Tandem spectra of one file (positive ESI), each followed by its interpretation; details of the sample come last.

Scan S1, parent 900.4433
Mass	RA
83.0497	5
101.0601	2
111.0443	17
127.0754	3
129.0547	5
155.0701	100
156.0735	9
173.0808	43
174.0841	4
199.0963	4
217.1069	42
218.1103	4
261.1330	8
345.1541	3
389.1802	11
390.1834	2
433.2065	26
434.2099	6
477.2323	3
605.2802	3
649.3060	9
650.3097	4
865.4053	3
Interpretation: Likely formula C40H66O21 ([M+NH4]+, ion C40H70NO21+). Confidence 0.85. Retention time: 4.7 min.
Peak formulas, by exact mass: 83.0497: C5H7O+; 111.0443: C6H7O2+; 129.0547: C6H9O3+; 217.1069: C10H17O5+; 261.1330: C12H21O6+; 389.1802: C18H29O9+; 433.2065: C20H33O10+; 649.3060: C30H49O15+

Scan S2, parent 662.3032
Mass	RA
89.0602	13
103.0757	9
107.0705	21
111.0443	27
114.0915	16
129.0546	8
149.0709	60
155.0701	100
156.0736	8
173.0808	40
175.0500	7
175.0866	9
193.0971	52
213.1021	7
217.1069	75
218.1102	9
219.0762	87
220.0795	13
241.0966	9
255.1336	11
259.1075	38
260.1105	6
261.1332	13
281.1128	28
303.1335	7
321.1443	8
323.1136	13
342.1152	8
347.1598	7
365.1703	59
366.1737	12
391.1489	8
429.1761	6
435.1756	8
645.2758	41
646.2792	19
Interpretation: Tentative composition C31H44N5O11+. Confidence 0.63. Retention time: 4.7 min.
Peak formulas, by exact mass: 89.0602: C4H9O2+; 103.0757: C5H11O2+; 107.0705: C4H11O3+; 111.0443: C6H7O2+; 114.0915: C6H12NO+; 129.0546: C6H9O3+; 149.0709: C8H9N2O+; 175.0500: C9H7N2O2+; 193.0971: C10H13N2O2+; 213.1021: C13H13N2O+; 217.1069: C10H17O5+; 219.0762: C11H11N2O3+; 259.1075: C14H15N2O3+; 261.1332: C12H21O6+; 321.1443: C16H21N2O5+; 645.2758: C31H41N4O11+ (NH3 lost)

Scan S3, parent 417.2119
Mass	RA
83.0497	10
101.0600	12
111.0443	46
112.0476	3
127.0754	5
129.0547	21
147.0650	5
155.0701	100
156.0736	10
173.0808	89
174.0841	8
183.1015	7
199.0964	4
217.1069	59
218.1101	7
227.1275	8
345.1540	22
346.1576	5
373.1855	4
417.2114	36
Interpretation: Likely formula C20H32O9 ([M+H]+, ion C20H33O9+). Confidence 0.73. Retention time: 4.6 min.
Possible structures for C20H32O9 [M+H]+ (probability): O=C1CCCCC(=O)OCCOCCOC(=O)CCCCC(=O)OCCCCO1 (in silico): 12%; CC1CCOC(=O)CCCCC(=O)OCCOCCOC(=O)CCCCC(=O)O1 (in silico): 3%; none of these: 85%
Peak formulas, by exact mass: 83.0497: C5H7O+; 101.0600: C5H9O2+; 111.0443: C6H7O2+; 127.0754: C7H11O2+; 129.0547: C6H9O3+; 147.0650: C6H11O4+; 183.1015: C10H15O3+; 199.0964: C10H15O4+; 217.1069: C10H17O5+; 227.1275: C12H19O4+; 345.1540: C16H25O8+ (C4H8O lost); 417.2114: C20H33O9+ (precursor)

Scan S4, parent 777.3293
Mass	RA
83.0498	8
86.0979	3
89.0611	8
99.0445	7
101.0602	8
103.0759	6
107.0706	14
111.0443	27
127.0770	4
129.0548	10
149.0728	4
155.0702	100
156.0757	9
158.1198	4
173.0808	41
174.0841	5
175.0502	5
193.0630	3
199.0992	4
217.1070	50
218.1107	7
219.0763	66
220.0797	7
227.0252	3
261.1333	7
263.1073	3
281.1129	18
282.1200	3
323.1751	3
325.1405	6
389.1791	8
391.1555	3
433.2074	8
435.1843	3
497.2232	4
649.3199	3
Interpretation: Fragments with one fitting formula: 107.0706 C4H11O3+, 83.0498 C5H7O+. No formula scored well. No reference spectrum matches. Retention time: 4.7 min.

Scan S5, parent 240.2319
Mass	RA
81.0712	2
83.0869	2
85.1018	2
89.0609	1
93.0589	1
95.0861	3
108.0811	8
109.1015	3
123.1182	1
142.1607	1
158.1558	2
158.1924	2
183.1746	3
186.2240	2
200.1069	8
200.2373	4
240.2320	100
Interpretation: Ion formula C15H30NO+; adduct and structure open. Confidence 1.00. Retention time: 4.7 min.
Possible structures (probability): N-cyclopropyldodecanamide, CCCCCCCCCCCC(=O)NC1CC1 as [M+H]+: 30%; N-(3-hydroxypropyl)dodecanamide, CCCCCCCCCCCC(=O)NCCCO as [M+H-H2O]+: 4%; none of these: 66%
Peak formulas, by exact mass: 81.0712: C6H9+; 83.0869: C6H11+; 85.1018: C6H13+; 95.0861: C7H11+; 108.0811: C7H10N+; 109.1015: C8H13+; 123.1182: C9H15+; 183.1746: C12H23O+ (C3H7N lost); 240.2320: C15H30NO+ (precursor)

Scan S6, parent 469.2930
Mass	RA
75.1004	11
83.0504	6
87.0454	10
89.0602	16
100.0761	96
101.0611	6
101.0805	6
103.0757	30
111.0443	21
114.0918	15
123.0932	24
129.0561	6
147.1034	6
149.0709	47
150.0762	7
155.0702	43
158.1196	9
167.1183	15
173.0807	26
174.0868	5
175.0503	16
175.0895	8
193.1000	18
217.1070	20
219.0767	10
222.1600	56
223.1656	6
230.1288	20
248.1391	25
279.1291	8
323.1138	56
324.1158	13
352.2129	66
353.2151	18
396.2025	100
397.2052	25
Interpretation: Likely formula C25H36N6O3 ([M+H]+, ion C25H37N6O3+). Confidence 0.81. Retention time: 4.6 min.
Peak formulas, by exact mass: 83.0504: C5H7O+; 87.0454: C4H7O2+; 100.0761: C5H10NO+; 101.0611: C5H9O2+; 103.0757: C5H11O2+; 111.0443: C6H7O2+; 114.0918: C6H12NO+; 129.0561: C6H9O3+; 149.0709: C8H9N2O+; 167.1183: C9H15N2O+; 175.0503: C9H7N2O2+; 219.0767: C11H11N2O3+; 222.1600: C12H20N3O+; 230.1288: C13H16N3O+; 248.1391: C13H18N3O2+; 352.2129: C20H26N5O+; 396.2025: C21H26N5O3+ (C4H11N lost)

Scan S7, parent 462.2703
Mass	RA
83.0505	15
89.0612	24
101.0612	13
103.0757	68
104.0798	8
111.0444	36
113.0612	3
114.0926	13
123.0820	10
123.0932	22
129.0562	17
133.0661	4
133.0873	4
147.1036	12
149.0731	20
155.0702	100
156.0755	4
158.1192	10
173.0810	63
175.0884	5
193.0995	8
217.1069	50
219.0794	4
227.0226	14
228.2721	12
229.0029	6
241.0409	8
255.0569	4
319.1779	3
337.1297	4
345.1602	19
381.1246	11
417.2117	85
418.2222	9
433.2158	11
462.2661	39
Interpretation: Tentative composition C22H40NO9+. The call may need more than this one scan. Confidence 0.56. Retention time: 4.6 min.
Peak formulas, by exact mass: 103.0757: C5H11O2+; 111.0444: C6H7O2+; 133.0661: C9H9O+; 133.0873: C6H13O3+; 217.1069: C10H17O5+; 417.2117: C20H33O9+ (C2H7N lost); 462.2661: C22H40NO9+ (precursor)

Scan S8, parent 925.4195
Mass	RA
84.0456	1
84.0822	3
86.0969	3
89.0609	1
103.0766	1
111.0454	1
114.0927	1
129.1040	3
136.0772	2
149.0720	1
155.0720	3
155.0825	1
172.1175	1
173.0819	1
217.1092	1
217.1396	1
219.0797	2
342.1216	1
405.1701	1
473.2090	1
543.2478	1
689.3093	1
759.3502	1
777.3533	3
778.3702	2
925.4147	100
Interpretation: Fragments with one fitting formula: 136.0772 C8H10NO+, 114.0927 C6H12NO+, 111.0454 C6H7O2+, 103.0766 C5H11O2+, 89.0609 C4H9O2+, 86.0969 C5H12N+, 84.0456 C4H6NO+. Possible markers: 136.0772 (tyrosine immonium), 89.0609 (polyethylene glycol unit), 86.0969 (leucine or isoleucine immonium). No formula scored well. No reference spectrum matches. Retention time: 4.5 min.

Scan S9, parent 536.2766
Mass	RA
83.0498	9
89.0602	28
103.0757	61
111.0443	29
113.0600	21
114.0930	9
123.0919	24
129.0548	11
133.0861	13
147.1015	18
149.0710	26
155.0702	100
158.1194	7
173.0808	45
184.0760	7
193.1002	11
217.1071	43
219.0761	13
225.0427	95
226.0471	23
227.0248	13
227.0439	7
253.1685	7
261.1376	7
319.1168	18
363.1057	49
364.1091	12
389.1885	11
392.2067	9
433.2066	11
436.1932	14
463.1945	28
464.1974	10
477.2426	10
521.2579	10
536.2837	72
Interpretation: Fragments with one fitting formula: 123.0919 C7H11N2+, 89.0602 C4H9O2+, 83.0498 C5H7O+. Possible markers: 89.0602 (polyethylene glycol unit). No formula scored well. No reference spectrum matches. Retention time: 4.7 min.

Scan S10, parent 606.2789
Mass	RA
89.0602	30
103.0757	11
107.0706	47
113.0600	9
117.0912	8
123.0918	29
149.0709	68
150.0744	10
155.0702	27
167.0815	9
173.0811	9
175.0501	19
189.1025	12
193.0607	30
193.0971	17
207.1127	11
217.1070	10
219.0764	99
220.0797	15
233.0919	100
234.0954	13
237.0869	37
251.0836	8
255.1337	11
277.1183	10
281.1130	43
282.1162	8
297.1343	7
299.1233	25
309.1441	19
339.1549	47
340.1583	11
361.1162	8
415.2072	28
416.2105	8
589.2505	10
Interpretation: Tentative composition C28H40N5O10+. Confidence 0.65. Retention time: 4.5 min.
Peak formulas, by exact mass: 89.0602: C4H9O2+; 103.0757: C5H11O2+; 107.0706: C4H11O3+; 113.0600: C6H9O2+; 117.0912: C6H13O2+; 123.0918: C7H11N2+; 149.0709: C8H9N2O+; 167.0815: C8H11N2O2+; 175.0501: C9H7N2O2+; 189.1025: C11H13N2O+; 193.0607: C9H9N2O3+; 193.0971: C10H13N2O2+; 207.1127: C11H15N2O2+; 217.1070: C10H17O5+; 219.0764: C11H11N2O3+; 233.0919: C12H13N2O3+; 237.0869: C11H13N2O4+; 251.0836: C15H11N2O2+; 255.1337: C12H19N2O4+; 277.1183: C14H17N2O4+; 281.1130: C13H17N2O5+; 339.1549: C16H23N2O6+; 589.2505: C28H37N4O10+ (NH3 lost)

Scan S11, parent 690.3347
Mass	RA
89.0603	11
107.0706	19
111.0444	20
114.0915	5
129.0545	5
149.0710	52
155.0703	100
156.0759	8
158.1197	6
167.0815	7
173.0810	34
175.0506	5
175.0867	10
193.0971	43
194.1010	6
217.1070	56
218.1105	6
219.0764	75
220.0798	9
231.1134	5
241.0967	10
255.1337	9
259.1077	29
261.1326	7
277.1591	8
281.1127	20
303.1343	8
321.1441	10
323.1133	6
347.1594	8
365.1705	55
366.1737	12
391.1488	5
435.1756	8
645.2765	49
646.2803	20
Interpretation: Precursor loses C2H7N to 645.2765. Fragments with one fitting formula: 107.0706 C4H11O3+, 89.0603 C4H9O2+. No formula scored well. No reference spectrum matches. Retention time: 4.5 min.

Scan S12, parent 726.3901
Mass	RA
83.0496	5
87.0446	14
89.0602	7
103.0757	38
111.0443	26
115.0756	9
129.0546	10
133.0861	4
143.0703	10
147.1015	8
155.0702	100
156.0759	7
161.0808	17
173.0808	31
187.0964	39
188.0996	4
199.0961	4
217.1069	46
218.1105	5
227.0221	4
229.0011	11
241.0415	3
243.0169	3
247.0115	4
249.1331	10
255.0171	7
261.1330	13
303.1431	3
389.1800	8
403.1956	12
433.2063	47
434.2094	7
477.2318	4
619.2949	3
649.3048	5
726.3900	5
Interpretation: Fragments with one fitting formula: 89.0602 C4H9O2+, 87.0446 C4H7O2+. Ranked ion formulas (unconfirmed): C33H60NO16+ 0.48. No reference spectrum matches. Retention time: 4.7 min.

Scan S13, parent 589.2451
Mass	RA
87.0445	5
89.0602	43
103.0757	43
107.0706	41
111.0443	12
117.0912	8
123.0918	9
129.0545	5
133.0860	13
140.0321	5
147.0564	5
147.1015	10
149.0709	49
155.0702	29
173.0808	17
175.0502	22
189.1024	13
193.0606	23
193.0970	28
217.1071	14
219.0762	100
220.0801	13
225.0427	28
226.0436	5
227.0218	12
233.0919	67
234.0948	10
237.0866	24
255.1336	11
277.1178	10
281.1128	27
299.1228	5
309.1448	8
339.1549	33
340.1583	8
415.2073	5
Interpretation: Fragments with one fitting formula: 123.0918 C7H11N2+, 107.0706 C4H11O3+, 89.0602 C4H9O2+, 87.0445 C4H7O2+. Possible markers: 89.0602 (polyethylene glycol unit). No formula scored well. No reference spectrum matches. Retention time: 4.7 min.

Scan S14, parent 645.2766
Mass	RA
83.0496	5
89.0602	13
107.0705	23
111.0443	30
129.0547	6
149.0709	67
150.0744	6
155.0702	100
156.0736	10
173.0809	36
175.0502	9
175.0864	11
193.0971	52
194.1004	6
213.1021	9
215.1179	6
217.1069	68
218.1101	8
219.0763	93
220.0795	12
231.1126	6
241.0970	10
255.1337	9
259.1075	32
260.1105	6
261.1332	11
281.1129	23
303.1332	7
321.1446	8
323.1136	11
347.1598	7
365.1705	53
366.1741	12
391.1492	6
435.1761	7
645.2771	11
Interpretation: Fragments with one fitting formula: 107.0705 C4H11O3+, 89.0602 C4H9O2+. No formula scored well. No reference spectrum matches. Retention time: 4.6 min.

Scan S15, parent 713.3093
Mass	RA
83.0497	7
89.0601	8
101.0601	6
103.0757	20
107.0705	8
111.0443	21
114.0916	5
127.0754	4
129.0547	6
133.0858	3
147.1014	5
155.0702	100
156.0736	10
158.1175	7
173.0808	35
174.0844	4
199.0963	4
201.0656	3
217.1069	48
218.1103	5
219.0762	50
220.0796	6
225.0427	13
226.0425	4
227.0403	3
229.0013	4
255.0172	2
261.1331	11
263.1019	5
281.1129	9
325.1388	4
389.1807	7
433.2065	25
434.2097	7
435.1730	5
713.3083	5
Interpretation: Fragments with one fitting formula: 107.0705 C4H11O3+, 89.0601 C4H9O2+. No formula scored well. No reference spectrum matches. Retention time: 4.7 min.

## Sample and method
Organism: Homo sapiens
Mass spectrometer: Q Exactive
Study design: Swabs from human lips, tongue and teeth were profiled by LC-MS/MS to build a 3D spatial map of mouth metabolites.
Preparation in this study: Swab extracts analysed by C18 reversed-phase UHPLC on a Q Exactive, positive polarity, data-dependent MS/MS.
Method: C18 RP-UHPLC, Q Exactive, positive mode
Material: mouth swab
Title: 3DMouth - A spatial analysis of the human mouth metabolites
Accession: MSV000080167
